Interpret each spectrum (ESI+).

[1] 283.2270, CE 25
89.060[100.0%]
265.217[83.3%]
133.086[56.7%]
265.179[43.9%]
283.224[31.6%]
Best ion formula, uncertain: C17H31O3+. The spectrum may be mixed. Observed at 22.0 min.
Fragment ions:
m/z 265.217 C17H29O2+ (H2O lost)

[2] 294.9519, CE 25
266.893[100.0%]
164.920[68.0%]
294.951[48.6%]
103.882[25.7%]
Reads as inorganic or metal-containing ion. A better scan would help confirm this. The spectrum may be mixed. Observed at 22.1 min.

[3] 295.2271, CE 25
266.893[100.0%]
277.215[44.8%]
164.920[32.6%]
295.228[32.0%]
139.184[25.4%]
Composition C18H31O3+; not identified further. A better scan would help confirm this. Much of the strong signal is not assigned to this ion. The spectrum may be mixed. Observed at 22.2 min.

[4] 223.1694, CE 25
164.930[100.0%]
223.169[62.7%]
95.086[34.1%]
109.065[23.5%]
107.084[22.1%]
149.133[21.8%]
Composition C14H23O2+; not identified further. The spectrum may be mixed. Observed at 22.0 min.

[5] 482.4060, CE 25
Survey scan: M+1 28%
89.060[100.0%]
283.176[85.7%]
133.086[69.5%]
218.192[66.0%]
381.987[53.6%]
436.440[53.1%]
Composition C25H56NO7+; not identified further. Class: Organooxygen compounds. A better scan would help confirm this. Observed at 22.2 min.
Fragment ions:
m/z 283.176 C12H27O7+ (C13H29N lost)
m/z 218.192 C15H24N+

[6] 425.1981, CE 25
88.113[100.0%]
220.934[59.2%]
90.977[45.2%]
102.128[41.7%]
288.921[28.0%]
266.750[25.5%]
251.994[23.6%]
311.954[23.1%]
Small ions: 102.128 C6H16N+, 88.113 C5H14N+. No formula scored well. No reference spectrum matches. The spectrum may be mixed. Observed at 22.1 min.

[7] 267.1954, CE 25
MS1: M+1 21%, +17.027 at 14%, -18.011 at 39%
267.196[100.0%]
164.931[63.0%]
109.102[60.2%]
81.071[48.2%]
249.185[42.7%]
Best ion formula, uncertain: C16H27O3+. Observed at 22.0 min.
Structure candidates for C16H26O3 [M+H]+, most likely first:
CC12OC3(CCCCC3)C(C)(OC13CCCCC3)O2: 13%
CC(CO)C1CCC(C)C2CCC3(C)C=CC12OO3: 10%
none of these: 77%
Fragment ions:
m/z 267.196 C16H27O3+ precursor
m/z 109.102 C8H13+ (C8H14O3 lost)
m/z 81.071 C6H9+ (C10H18O3 lost)

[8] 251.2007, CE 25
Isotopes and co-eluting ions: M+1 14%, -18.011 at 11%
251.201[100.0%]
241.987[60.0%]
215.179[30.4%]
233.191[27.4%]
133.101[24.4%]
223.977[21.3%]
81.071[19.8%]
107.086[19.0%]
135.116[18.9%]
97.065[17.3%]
Composition C16H27O2+; not identified further. Observed at 22.1 min.
Fragment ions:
m/z 251.201 C16H27O2+ precursor
m/z 233.191 C16H25O+ (H2O lost)
m/z 215.179 C16H23+ (2 H2O lost)
m/z 133.101 C10H13+ (C6H14O2 lost)
m/z 107.086 C8H11+ (C8H16O2 lost)
m/z 97.065 C6H9O+ (C10H18O lost)
m/z 81.071 C6H9+ (C10H18O2 lost)

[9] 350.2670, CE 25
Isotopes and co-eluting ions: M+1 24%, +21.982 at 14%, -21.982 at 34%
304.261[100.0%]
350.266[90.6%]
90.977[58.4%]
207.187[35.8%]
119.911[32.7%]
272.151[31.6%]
Best ion formula, uncertain: C19H37NNaO3+. A better scan would help confirm this. Observed at 22.1 min.

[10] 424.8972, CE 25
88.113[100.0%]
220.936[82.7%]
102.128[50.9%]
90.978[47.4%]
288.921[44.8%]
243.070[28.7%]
Reads as inorganic or metal-containing ion. The spectrum may be mixed. Observed at 22.1 min.

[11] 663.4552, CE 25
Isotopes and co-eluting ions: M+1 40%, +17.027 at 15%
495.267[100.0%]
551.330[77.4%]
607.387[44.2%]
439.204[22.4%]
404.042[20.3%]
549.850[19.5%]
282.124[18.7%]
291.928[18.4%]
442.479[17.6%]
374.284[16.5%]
Likely Tris(2,4-di-tert-butylphenyl)phosphate, CC(C)(C)c1ccc(OP(=O)(Oc2ccc(C(C)(C)C)cc2C(C)(C)C)Oc2ccc(C(C)(C)C)cc2C(C)(C)C)c(C(C)(C)C)c1 or a close isomer (C42H63O4P, [M+H]+). A better scan would help confirm this. Observed at 22.2 min.
Structure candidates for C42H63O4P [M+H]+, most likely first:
Tris(2,4-di-tert-butylphenyl)phosphate, CC(C)(C)c1ccc(OP(=O)(Oc2ccc(C(C)(C)C)cc2C(C)(C)C)Oc2ccc(C(C)(C)C)cc2C(C)(C)C)c(C(C)(C)C)c1: 38%
tris(2,5-ditert-butylphenyl) phosphate, CC(C)(C)c1ccc(C(C)(C)C)c(OP(=O)(Oc2cc(C(C)(C)C)ccc2C(C)(C)C)Oc2cc(C(C)(C)C)ccc2C(C)(C)C)c1: 3%
none of these: 59%
Fragment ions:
m/z 551.330 C34H48O4P+ (C8H16 lost)
m/z 495.267 C30H40O4P+ (C12H24 lost)
m/z 439.204 C26H32O4P+

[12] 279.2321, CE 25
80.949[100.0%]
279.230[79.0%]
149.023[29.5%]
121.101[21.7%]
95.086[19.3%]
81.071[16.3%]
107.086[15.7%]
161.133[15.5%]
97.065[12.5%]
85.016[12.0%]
Small ions: 161.133 C12H17+, 121.101 C9H13+, 107.086 C8H11+, 97.065 C6H9O+, 95.086 C7H11+, 81.071 C6H9+. No formula scored well. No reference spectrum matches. The spectrum may be mixed. Observed at 22.2 min.

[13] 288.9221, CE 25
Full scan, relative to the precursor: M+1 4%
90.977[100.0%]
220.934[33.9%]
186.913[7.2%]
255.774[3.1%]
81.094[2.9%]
Reads as inorganic or metal-containing ion. Observed at 22.1 min.

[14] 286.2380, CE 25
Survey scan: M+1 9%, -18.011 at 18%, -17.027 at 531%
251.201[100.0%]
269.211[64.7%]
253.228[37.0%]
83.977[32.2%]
Composition C16H32NO3+; not identified further. Observed at 22.1 min.

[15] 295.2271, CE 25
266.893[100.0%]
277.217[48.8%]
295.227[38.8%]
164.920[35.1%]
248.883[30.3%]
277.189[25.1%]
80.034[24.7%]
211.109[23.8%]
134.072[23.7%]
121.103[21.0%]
Best ion formula, uncertain: C18H31O3+. A better scan would help confirm this. Much of the strong signal is not assigned to this ion. The spectrum may be mixed. Observed at 22.0 min.

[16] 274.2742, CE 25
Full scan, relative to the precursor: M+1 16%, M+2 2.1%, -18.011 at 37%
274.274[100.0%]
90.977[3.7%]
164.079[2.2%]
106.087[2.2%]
Best ion formula, uncertain: C16H36NO2+. Observed at 22.1 min.

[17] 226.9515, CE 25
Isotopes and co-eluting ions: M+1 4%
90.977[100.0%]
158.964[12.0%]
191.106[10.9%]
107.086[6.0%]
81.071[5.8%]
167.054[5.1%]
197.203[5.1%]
Reads as salt cluster ion (C3HO4F3Na3+). Observed at 22.0 min.

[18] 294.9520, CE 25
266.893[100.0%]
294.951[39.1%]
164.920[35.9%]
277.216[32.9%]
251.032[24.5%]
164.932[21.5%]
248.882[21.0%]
Reads as inorganic or metal-containing ion. The spectrum may be mixed. Observed at 21.9 min.

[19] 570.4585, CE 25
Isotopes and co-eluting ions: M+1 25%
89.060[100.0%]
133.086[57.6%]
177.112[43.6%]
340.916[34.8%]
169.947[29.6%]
Best ion formula, uncertain: C29H64NO9+. Observed at 22.2 min.
Fragment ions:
m/z 133.086 C6H13O3+
m/z 89.060 C4H9O2+

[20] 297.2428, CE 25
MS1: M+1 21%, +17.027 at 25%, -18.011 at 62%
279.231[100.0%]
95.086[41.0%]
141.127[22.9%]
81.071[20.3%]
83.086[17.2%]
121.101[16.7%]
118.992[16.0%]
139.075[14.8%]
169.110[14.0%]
Composition C18H33O3+; not identified further. Observed at 22.1 min.

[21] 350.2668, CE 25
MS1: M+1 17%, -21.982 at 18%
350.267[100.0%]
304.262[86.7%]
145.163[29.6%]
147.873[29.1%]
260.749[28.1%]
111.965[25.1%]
Best ion formula, uncertain: C19H37NNaO3+. Observed at 21.9 min.

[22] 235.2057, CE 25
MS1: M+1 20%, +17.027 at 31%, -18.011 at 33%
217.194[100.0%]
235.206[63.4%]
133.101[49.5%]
Composition C16H27O+; not identified further. A better scan would help confirm this. Observed at 21.9 min.

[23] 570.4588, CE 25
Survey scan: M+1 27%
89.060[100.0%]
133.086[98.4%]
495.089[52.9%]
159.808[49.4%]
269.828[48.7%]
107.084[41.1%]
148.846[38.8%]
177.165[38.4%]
Likely formula C29H60O9 ([M+NH4]+, ion C29H64NO9+). A better scan would help confirm this. Observed at 22.1 min.
Structure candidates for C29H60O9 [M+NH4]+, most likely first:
CCCCCCCCCCCCCOCCOCCOCCOCCOCCOCCOCCOCCO: 30%
CCCCCCCCCCCC(C)OCCOCCOCCOCCOCCOCCOCCOCCO: 4%
CC(C)CCCCCCCCCCOCCOCCOCCOCCOCCOCCOCCOCCO: 3%
none of these: 63%
Fragment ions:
m/z 177.165 C13H21+
m/z 133.086 C6H13O3+
m/z 89.060 C4H9O2+

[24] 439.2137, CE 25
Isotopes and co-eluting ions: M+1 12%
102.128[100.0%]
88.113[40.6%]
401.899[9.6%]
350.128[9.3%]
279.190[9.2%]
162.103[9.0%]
Small ions: 162.103 C9H12N3+, 102.128 C6H16N+, 88.113 C5H14N+. No formula scored well. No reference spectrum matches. Observed at 22.2 min.

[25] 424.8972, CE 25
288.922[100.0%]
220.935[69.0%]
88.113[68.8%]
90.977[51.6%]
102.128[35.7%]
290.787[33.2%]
Reads as inorganic or metal-containing ion. The spectrum may be mixed. Observed at 22.2 min.

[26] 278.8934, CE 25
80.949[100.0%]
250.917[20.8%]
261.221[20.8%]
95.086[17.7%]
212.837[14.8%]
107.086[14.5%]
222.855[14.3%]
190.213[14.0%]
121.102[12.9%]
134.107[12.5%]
Reads as inorganic or metal-containing ion. A better scan would help confirm this. The spectrum may be mixed. Observed at 22.0 min.

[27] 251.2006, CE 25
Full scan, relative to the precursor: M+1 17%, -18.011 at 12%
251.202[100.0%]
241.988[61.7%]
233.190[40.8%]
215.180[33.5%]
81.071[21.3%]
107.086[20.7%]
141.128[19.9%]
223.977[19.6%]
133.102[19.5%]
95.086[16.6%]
Composition C16H27O2+; not identified further. Observed at 22.0 min.
Fragment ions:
m/z 251.202 C16H27O2+ precursor
m/z 215.180 C16H23+ (2 H2O lost)
m/z 141.128 C9H17O+ (C7H10O lost)
m/z 133.102 C10H13+ (C6H14O2 lost)
m/z 107.086 C8H11+ (C8H16O2 lost)
m/z 95.086 C7H11+ (C9H16O2 lost)
m/z 81.071 C6H9+ (C10H18O2 lost)

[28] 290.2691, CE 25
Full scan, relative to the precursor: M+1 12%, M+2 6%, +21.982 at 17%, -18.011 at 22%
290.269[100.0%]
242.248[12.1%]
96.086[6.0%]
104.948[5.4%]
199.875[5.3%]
Composition C16H36NO3+; not identified further. Observed at 22.2 min.

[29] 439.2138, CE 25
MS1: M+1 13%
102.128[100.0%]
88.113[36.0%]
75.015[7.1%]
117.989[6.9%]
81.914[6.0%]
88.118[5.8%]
Small ions: 102.128 C6H16N+, 88.113 C5H14N+. No formula scored well. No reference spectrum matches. Observed at 22.1 min.

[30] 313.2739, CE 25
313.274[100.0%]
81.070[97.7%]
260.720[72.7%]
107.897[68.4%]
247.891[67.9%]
Best ion formula, uncertain: C19H37O3+. Much of the strong signal is not assigned to this ion. The spectrum may be mixed. Observed at 21.9 min.

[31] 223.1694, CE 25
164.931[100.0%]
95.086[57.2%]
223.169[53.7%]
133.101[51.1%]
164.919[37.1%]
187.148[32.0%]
Best ion formula, uncertain: C14H23O2+. The spectrum may be mixed. Observed at 22.2 min.
Structure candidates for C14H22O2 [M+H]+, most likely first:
CC(C)C1CCC2(C)C3COC2(C)C(=O)C13: 27%
CC1(O)CCC2CCC(=O)C3C(C21)C3(C)C: 10%
2,6,6-trimethyl-8-oxatricyclo[5.4.1.01,5]dodecan-9-one, CC1CCC2C(C)(C)C3CC12CCC(=O)O3: 4%
none of these: 59%
Fragment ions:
m/z 223.169 C14H23O2+ precursor
m/z 187.148 C14H19+ (2 H2O lost)
m/z 133.101 C10H13+ (C4H10O2 lost)
m/z 95.086 C7H11+ (C7H12O2 lost)

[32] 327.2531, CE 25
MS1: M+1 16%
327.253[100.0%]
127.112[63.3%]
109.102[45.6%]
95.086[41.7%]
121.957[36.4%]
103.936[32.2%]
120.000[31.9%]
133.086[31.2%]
Composition C19H35O4+; not identified further. Observed at 22.0 min.
Fragment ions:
m/z 327.253 C19H35O4+ precursor
m/z 127.112 C8H15O+
m/z 109.102 C8H13+
m/z 95.086 C7H11+

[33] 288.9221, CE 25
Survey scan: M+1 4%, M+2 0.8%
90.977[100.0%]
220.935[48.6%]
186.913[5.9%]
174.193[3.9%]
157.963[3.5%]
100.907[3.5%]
Reads as inorganic or metal-containing ion. Observed at 22.0 min.

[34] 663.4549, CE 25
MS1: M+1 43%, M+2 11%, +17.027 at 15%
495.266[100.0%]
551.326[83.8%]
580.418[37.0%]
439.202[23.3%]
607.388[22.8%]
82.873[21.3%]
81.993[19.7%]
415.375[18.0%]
Composition C42H64O4P+; not identified further. A better scan would help confirm this. Observed at 22.0 min.

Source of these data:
Instrument: Thermo Q Exactive Orbitrap
Run type: pooled QC
Method: positive ion mode
Sample: chromatography: Reversed phase; ACQUITY UPLC CSH C18 (150 x 2.1mm,1.7um); material: Renal cancer cells (RCC4); sample source: Renal cancer cells (RCC4) Factor Value[Ion
Title: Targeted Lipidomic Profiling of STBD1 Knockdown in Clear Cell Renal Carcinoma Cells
